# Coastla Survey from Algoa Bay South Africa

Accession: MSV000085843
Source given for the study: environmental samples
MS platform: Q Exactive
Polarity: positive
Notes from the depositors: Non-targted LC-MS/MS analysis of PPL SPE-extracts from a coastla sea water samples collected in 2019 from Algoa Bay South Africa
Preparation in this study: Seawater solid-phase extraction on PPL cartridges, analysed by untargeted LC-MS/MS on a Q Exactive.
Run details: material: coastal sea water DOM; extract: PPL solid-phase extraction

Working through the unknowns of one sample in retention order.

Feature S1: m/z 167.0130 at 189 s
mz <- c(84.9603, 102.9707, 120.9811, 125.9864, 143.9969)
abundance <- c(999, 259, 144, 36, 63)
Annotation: Reads as inorganic or metal-containing ion.

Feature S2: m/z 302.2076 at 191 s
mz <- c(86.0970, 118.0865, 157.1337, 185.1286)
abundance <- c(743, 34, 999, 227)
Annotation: [M+H]+ of C14H27N3O4; a weak lead is Ala-Ile-Val, CCC(C)C(NC(=O)C(C)N)C(=O)NC(C(=O)O)C(C)C or something close to it.
Annotated peaks: 86.0970: C5H12N+ | 157.1337: C8H17N2O+ | 185.1286: C9H17N2O2+
Ranked candidates for C14H27N3O4 [M+H]+: Ala-Ile-Val, CCC(C)C(NC(=O)C(C)N)C(=O)NC(C(=O)O)C(C)C: 0.59 | Ala-Leu-Val, CC(C)CC(NC(=O)C(C)N)C(=O)NC(C(=O)O)C(C)C: 0.06 | something else: 0.35

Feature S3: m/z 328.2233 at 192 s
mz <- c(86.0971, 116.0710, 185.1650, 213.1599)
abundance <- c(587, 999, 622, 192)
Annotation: [M+H]+ of C16H29N3O4; a weak lead is Leu-Val-Pro, CC(C)CC(N)C(=O)NC(C(=O)N1CCCC1C(=O)O)C(C)C or something close to it. Class: Carboxylic acids and derivatives.
Annotated peaks: 86.0971: C5H12N+ | 116.0710: C5H10NO2+ | 185.1650: C10H21N2O+ | 213.1599: C11H21N2O2+
Ranked candidates for C16H29N3O4 [M+H]+: Ile-Val-Pro, CCC(C)C(N)C(=O)NC(C(=O)N1CCCC1C(=O)O)C(C)C: 0.10 | Val-Ile-Pro, CCC(C)C(NC(=O)C(N)C(C)C)C(=O)N1CCCC1C(=O)O: 0.08 | Leu-Val-Pro, CC(C)CC(N)C(=O)NC(C(=O)N1CCCC1C(=O)O)C(C)C: 0.06 | Val-Leu-Pro, CC(C)CC(NC(=O)C(N)C(C)C)C(=O)N1CCCC1C(=O)O: 0.04 | something else: 0.72

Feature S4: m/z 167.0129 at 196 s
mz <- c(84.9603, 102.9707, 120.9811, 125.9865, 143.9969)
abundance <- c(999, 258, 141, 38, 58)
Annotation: Reads as inorganic or metal-containing ion.

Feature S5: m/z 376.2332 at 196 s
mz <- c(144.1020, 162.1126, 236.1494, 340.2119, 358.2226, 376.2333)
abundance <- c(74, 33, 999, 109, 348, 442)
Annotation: Tentatively the lipid LDGTS 8:1;O (C18H33NO7, [M+H]+).
Annotated peaks: 144.1020: C7H14NO2+ | 236.1494: C10H22NO5+ | 340.2119: C18H30NO5+ (loss of 2 H2O) | 358.2226: C18H32NO6+ (loss of H2O) | 376.2333: C18H34NO7+ (precursor)

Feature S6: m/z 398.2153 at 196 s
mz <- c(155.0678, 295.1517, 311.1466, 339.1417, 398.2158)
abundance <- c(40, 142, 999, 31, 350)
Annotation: Tentatively the lipid LDGTS 8:1;O (C18H33NO7, [M+Na]+). This ion alone may not settle the call.
Annotated peaks: 295.1517: C14H24NaO5+ | 311.1466: C14H24NaO6+ (loss of C4H9NO) | 398.2158: C18H33NNaO7+ (precursor)

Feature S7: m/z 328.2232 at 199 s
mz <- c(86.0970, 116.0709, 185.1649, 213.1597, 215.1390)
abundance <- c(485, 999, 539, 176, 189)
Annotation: [M+H]+ of C16H29N3O4; a weak lead is Leu-Val-Pro, CC(C)CC(N)C(=O)NC(C(=O)N1CCCC1C(=O)O)C(C)C or something close to it. Class: Carboxylic acids and derivatives.
Annotated peaks: 86.0970: C5H12N+ | 116.0709: C5H10NO2+ | 185.1649: C10H21N2O+ | 213.1597: C11H21N2O2+ | 215.1390: C10H19N2O3+
Ranked candidates for C16H29N3O4 [M+H]+: Ile-Val-Pro, CCC(C)C(N)C(=O)NC(C(=O)N1CCCC1C(=O)O)C(C)C: 0.10 | Val-Ile-Pro, CCC(C)C(NC(=O)C(N)C(C)C)C(=O)N1CCCC1C(=O)O: 0.08 | Leu-Val-Pro, CC(C)CC(N)C(=O)NC(C(=O)N1CCCC1C(=O)O)C(C)C: 0.06 | Val-Leu-Pro, CC(C)CC(NC(=O)C(N)C(C)C)C(=O)N1CCCC1C(=O)O: 0.04 | something else: 0.72

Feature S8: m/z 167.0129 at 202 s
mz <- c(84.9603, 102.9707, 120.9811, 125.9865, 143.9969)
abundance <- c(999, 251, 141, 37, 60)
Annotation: Reads as inorganic or metal-containing ion.

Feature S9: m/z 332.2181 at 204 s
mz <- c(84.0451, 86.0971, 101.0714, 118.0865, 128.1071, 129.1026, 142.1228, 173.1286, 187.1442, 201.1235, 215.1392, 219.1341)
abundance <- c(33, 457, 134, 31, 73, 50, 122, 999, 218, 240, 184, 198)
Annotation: Likely formula C15H29N3O5 ([M+H]+, ion C15H30N3O5+).
Annotated peaks: 86.0971: C5H12N+ | 101.0714: C4H9N2O+ | 128.1071: C7H14NO+ | 129.1026: C6H13N2O+ | 142.1228: C8H16NO+ | 173.1286: C8H17N2O2+ | 187.1442: C9H19N2O2+ | 201.1235: C9H17N2O3+ | 215.1392: C10H19N2O3+ | 219.1341: C9H19N2O4+
Ranked candidates for C15H29N3O5 [M+H]+: Thr-Val-Leu, CC(C)CC(NC(=O)C(NC(=O)C(N)C(C)O)C(C)C)C(=O)O: 0.20 | Thr-Val-Ile, CCC(C)C(NC(=O)C(NC(=O)C(N)C(C)O)C(C)C)C(=O)O: 0.14 | something else: 0.66

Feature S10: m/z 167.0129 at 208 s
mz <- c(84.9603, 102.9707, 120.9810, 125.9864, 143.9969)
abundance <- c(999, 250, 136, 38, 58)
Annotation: Reads as inorganic or metal-containing ion.

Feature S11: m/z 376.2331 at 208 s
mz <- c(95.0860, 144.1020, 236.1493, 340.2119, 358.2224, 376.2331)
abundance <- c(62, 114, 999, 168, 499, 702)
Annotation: Tentatively the lipid LDGTS 8:1;O (C18H33NO7, [M+H]+).
Annotated peaks: 95.0860: C7H11+ | 144.1020: C7H14NO2+ | 236.1493: C10H22NO5+ | 340.2119: C18H30NO5+ (loss of 2 H2O) | 358.2224: C18H32NO6+ (loss of H2O) | 376.2331: C18H34NO7+ (precursor)

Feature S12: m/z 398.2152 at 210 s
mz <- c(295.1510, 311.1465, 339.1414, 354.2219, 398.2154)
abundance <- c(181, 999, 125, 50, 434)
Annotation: Tentatively the lipid LDGTS 8:1;O (C18H33NO7, [M+Na]+). This ion alone may not settle the call.
Annotated peaks: 295.1510: C14H24NaO5+ | 311.1465: C14H24NaO6+ (loss of C4H9NO) | 339.1414: C15H24NaO7+ (loss of C3H9N) | 398.2154: C18H33NNaO7+ (precursor)

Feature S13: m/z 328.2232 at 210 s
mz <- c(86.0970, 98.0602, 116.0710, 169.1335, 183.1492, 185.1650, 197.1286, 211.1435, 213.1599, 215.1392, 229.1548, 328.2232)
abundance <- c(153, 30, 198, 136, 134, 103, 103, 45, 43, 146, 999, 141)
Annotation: Likely formula C16H29N3O4 ([M+H]+, ion C16H30N3O4+). Class: Carboxylic acids and derivatives.
Annotated peaks: 86.0970: C5H12N+ | 116.0710: C5H10NO2+ | 169.1335: C9H17N2O+ | 183.1492: C10H19N2O+ | 185.1650: C10H21N2O+ | 197.1286: C10H17N2O2+ | 211.1435: C11H19N2O2+ | 213.1599: C11H21N2O2+ | 215.1392: C10H19N2O3+ | 229.1548: C11H21N2O3+ (loss of C5H9NO) | 328.2232: C16H30N3O4+ (precursor)
Ranked candidates for C16H29N3O4 [M+H]+: Val-Leu-Pro, CC(C)CC(NC(=O)C(N)C(C)C)C(=O)N1CCCC1C(=O)O: 0.30 | Val-Ile-Pro, CCC(C)C(NC(=O)C(N)C(C)C)C(=O)N1CCCC1C(=O)O: 0.11 | Diprotin B, CC(C)CC(NC(=O)C1CCCN1C(=O)C(N)C(C)C)C(=O)O: 0.06 | Leu-Val-Pro, CC(C)CC(N)C(=O)NC(C(=O)N1CCCC1C(=O)O)C(C)C: 0.03 | CCC(C)C(NC(=O)C1CCCN1C(=O)C(N)C(C)C)C(=O)O: 0.03 | something else: 0.47

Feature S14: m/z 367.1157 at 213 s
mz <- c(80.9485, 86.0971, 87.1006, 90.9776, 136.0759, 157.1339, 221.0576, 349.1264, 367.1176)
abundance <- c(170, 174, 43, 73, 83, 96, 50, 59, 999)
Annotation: Ion formula probably C20H16N4NaO2+. This ion alone may not settle the call.

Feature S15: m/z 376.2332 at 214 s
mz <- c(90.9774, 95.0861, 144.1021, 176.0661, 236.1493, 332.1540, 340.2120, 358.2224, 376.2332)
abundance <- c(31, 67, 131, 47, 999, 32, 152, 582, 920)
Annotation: Tentatively the lipid LDGTS 8:1;O (C18H33NO7, [M+H]+).
Annotated peaks: 95.0861: C7H11+ | 144.1021: C7H14NO2+ | 236.1493: C10H22NO5+ | 340.2120: C18H30NO5+ (loss of 2 H2O) | 358.2224: C18H32NO6+ (loss of H2O) | 376.2332: C18H34NO7+ (precursor)
